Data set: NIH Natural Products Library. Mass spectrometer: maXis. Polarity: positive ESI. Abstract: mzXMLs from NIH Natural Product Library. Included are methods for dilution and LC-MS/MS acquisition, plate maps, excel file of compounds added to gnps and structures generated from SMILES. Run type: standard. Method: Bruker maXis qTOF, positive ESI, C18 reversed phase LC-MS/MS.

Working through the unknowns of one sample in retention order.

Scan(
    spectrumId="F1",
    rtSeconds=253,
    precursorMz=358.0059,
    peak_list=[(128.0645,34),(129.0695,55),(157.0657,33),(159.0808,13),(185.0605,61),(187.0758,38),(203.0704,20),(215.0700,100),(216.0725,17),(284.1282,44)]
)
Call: Ranked ion formulas (unconfirmed): C15H14Cl2NO3S+ 0.08. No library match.

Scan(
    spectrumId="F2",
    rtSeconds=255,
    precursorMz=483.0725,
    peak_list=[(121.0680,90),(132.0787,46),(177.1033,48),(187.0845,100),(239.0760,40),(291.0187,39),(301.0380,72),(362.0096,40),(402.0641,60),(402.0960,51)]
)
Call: Ranked ion formulas (unconfirmed): C16H23N2O11S2+ 0.10. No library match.

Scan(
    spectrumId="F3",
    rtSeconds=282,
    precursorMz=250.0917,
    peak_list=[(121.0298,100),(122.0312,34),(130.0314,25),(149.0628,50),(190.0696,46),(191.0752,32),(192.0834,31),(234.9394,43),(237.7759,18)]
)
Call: Losses from the precursor: C2H4O2 to 190.0696. Ranked ion formulas (unconfirmed): C13H16NO2S+ 0.29. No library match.

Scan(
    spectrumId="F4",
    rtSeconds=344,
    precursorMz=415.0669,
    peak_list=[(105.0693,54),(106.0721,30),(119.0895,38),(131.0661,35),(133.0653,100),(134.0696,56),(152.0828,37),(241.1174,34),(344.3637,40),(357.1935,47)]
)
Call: Tentative composition C23H21Cl2OS+. A better scan would help confirm this. Some main peaks are unassigned, so the spectrum may be mixed.

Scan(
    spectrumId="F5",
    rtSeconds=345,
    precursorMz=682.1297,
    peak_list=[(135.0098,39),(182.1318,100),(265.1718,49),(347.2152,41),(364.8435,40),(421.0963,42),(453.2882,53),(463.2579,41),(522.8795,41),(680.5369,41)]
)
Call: No confident formula. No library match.

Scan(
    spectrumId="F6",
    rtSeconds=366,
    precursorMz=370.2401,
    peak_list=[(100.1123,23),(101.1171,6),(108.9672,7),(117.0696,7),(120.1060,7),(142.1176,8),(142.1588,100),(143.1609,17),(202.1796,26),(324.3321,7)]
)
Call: Low-mass fragments fit 142.1588 C9H20N+, 100.1123 C6H14N+. No confident formula. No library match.

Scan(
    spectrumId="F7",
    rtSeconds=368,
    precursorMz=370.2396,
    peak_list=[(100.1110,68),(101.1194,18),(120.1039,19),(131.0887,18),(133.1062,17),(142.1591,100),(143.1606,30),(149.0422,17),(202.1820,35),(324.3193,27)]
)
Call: Low-mass fragments fit 142.1591 C9H20N+, 120.1039 C5H14NO2+, 100.1110 C6H14N+. No confident formula. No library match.

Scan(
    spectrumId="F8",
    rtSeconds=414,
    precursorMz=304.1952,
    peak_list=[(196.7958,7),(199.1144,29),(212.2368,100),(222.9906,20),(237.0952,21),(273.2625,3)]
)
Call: Ranked ion formulas (unconfirmed): C15H30NO3S+ 0.27. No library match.

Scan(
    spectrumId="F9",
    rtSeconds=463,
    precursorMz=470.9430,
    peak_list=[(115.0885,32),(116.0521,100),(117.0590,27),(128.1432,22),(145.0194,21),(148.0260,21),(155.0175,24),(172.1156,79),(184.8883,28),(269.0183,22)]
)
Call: Low-mass fragments fit 128.1432 C8H18N+, 115.0885 C5H11N2O+. No confident formula. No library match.

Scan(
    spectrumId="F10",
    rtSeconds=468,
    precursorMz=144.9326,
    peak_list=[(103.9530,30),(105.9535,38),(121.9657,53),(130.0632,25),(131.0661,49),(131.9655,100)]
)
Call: Likely inorganic or metal-containing ion.

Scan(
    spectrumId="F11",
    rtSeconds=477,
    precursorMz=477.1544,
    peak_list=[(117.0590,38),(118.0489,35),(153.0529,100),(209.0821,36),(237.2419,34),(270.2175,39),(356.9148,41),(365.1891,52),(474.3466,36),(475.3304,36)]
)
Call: Losses from the precursor: C12H20O10 to 153.0529. Low-mass fragments fit 118.0489 C4H8NO3+. No confident formula. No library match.

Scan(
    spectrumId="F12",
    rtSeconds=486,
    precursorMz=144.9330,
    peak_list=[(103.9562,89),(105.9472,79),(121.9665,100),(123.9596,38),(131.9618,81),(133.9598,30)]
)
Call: Likely inorganic or metal-containing ion.

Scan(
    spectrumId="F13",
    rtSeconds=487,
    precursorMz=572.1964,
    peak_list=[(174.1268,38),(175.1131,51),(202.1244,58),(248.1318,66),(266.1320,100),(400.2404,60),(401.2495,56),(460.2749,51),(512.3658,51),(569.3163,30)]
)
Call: Tentative composition C25H34NO14+. Some main peaks are unassigned, so the spectrum may be mixed.

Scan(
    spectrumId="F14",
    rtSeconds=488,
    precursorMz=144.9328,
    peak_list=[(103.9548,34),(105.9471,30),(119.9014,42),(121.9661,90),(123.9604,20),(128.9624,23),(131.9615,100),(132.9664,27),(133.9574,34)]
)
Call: Likely inorganic or metal-containing ion.

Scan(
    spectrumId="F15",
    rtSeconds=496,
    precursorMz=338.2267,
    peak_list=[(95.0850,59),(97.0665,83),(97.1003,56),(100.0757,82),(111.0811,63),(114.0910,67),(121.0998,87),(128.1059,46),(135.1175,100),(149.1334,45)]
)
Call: Low-mass fragments fit 97.1003 C7H13+. No confident formula. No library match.

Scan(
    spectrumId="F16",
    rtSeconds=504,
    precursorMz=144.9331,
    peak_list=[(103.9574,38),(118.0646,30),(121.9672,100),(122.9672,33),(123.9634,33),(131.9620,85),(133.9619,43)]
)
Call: Likely inorganic or metal-containing ion.

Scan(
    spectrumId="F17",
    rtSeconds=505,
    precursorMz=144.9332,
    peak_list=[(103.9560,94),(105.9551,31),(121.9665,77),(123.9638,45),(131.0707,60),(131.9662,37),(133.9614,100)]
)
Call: Likely inorganic or metal-containing ion.

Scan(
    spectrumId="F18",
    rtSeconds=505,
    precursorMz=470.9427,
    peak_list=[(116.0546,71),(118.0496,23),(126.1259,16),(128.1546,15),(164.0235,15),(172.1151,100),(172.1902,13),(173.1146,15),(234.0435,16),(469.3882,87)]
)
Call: Low-mass fragments fit 118.0496 C4H8NO3+. No confident formula. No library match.

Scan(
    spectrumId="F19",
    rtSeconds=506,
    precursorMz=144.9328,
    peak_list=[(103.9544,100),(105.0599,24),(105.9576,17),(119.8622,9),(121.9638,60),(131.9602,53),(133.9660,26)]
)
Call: Likely inorganic or metal-containing ion.

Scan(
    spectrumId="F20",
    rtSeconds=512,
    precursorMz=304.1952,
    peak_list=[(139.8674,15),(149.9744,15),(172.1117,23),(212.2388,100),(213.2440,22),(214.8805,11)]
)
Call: Ranked ion formulas (unconfirmed): C15H30NO3S+ 0.28. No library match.

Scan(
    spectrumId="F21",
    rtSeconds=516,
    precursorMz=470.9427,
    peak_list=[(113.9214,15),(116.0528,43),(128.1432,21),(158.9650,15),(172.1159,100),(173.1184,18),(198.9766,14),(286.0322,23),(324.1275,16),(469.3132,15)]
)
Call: Low-mass fragments fit 128.1432 C8H18N+. No confident formula. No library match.

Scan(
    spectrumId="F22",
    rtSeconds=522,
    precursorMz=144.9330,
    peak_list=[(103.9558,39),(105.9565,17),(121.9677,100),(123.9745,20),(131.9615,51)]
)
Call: Likely inorganic or metal-containing ion.

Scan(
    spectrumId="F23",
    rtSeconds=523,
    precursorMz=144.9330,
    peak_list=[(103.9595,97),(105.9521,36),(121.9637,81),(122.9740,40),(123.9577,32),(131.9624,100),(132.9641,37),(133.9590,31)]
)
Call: Likely inorganic or metal-containing ion.

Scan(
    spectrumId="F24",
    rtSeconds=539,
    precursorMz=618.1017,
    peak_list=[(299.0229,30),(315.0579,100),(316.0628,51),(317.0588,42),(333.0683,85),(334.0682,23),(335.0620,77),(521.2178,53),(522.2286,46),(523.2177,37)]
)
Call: Tentative composition C29H27Cl3N3O6+. A better scan would help confirm this.
Candidates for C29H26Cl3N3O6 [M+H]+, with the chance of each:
- CC(C)(O)c1onc(-c2c(Cl)cccc2Cl)c1COc1ccc(C2(O)CCN(c3ccc(C(=O)O)cn3)C2)c(Cl)c1, p=0.13
- CC(C)(O)c1onc(-c2cccc(Cl)c2Cl)c1COc1ccc(C2(O)CCN(c3ccc(C(=O)O)cn3)C2)c(Cl)c1, p=0.11
- not listed, p=0.76

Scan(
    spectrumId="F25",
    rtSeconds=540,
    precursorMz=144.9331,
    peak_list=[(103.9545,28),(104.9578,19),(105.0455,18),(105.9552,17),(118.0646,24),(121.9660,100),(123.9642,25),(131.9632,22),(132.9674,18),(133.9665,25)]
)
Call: Likely inorganic or metal-containing ion. A better scan would help confirm this.

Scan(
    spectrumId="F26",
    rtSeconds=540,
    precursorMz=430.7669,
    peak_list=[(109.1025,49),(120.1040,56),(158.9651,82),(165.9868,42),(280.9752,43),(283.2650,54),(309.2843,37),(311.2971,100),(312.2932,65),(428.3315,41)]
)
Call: Low-mass fragments fit 120.1040 C5H14NO2+, 109.1025 C8H13+. No confident formula. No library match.

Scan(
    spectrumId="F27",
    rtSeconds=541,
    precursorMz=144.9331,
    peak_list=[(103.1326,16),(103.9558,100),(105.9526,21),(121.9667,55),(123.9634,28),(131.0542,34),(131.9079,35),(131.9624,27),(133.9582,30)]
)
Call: Likely inorganic or metal-containing ion.

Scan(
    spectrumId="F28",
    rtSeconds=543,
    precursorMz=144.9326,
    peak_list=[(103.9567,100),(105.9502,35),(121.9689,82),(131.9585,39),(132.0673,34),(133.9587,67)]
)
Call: Likely inorganic or metal-containing ion.

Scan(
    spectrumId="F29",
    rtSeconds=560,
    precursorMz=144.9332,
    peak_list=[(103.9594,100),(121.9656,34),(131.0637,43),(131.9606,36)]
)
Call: Likely inorganic or metal-containing ion.
